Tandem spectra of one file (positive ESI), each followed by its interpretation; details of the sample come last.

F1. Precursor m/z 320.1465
strong (>30%): 70.0660 [C4H8N+] 128.0712 [C6H10NO2+ (loss of C6H12N2O5)] 202.0717 [C8H12NO5+ (loss of C4H10N2O2)] 275.1467 304.1032 304.1404
medium (5-30%): 84.0815 [C5H10N+] 156.0656 [C7H10NO3+ (loss of C5H12N2O4)] 244.0823 [C10H14NO6+ (loss of C2H8N2O)] 257.1096
ID: Tentative composition C12H22N3O7+. This ion alone may not settle the call. Eluted at 1.7 min.

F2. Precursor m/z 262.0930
strong (>30%): 84.0452 [C4H6NO+ (loss of C6H10O6)] 85.0292 [C4H5O2+ (loss of C6H11NO5)] 97.0292 [C5H5O2+ (loss of C5H11NO5)] 126.0555 [C6H8NO2+ (loss of C4H8O5)] 130.0502 [C5H8NO3+ (loss of C5H8O4)] 146.0817 [C6H12NO3+ (loss of C4H4O4)] 168.0657 [C8H10NO3+ (loss of C2H6O4)] 217.0917 217.1272 245.1230
ID: Tentative composition C10H16NO7+. The call may need more than this one scan. Eluted at 3.1 min.

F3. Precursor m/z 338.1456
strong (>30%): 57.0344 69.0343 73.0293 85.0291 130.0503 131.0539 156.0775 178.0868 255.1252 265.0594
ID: Fragments with one fitting formula: 156.0775 C6H10N3O2+, 130.0503 C5H8NO3+, 85.0291 C4H5O2+, 73.0293 C3H5O2+, 69.0343 C4H5O+. Ranked ion formulas (unconfirmed): C14H20N5O5+ 0.46; C14H28NO4S2+ 0.15. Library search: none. Eluted at 3.1 min.

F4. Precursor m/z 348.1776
strong (>30%): 70.0659 [C4H8N+] 72.0816 [C4H10N+] 81.0343 [C5H5O+] 84.0452 [C4H6NO+] 86.0972 [C5H12N+] 102.0557 [C4H8NO2+] 111.0447 [C6H7O2+] 202.1271 216.1431 233.1290 [C13H17N2O2+ (loss of CH9NO5)]
ID: Tentative composition C14H26N3O7+. A better scan would help confirm this. Eluted at 5.1 min.

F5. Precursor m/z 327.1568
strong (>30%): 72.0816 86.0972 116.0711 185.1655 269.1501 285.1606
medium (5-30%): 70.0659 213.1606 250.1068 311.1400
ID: Fragments with one fitting formula: 116.0711 C5H10NO2+, 86.0972 C5H12N+, 72.0816 C4H10N+, 70.0659 C4H8N+. Often a marker: 86.0972 (leucine or isoleucine immonium), 70.0659 (proline immonium); isomers are possible. No formula scored well. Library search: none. Eluted at 6.8 min.

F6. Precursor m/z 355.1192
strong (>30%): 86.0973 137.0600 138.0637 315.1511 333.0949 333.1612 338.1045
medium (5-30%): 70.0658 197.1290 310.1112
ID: Fragments with one fitting formula: 86.0973 C5H12N+, 70.0658 C4H8N+. Often a marker: 86.0973 (leucine or isoleucine immonium), 70.0658 (proline immonium); isomers are possible. No formula scored well. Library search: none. Eluted at 10.0 min.

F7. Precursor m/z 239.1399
strong (>30%): 126.0556 [C6H8NO2+ (loss of C6H11NO)] 194.1181 [C11H16NO2+ (loss of CH3NO)] 196.1533 222.1132 [C12H16NO3+ (loss of NH3)]
medium (5-30%): 69.0707 [C5H9+ (loss of C7H10N2O3)] 137.0960 [C9H13O+ (loss of C3H6N2O2)] 188.0658 194.0806 197.0702 199.1078 [C9H15N2O3+ (loss of C3H4)]
ID: Tentative composition C12H19N2O3+. A better scan would help confirm this. Eluted at 10.6 min.

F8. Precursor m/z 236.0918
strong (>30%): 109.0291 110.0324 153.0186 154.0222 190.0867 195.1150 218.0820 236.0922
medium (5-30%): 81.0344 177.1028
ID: Tentative composition C12H14NO4+. Eluted at 10.8 min.

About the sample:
Source given for the study: cereal vinegar sediment (food)
Acquired on: Q Exactive HF-X
Method: positive mode, HSS T3, Q Exactive HF-X
Extract: 80% methanol
Material: cereal vinegar sediment
Project: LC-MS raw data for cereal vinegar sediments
Tags: cereal vinegar sediment, LC-MS
Accession: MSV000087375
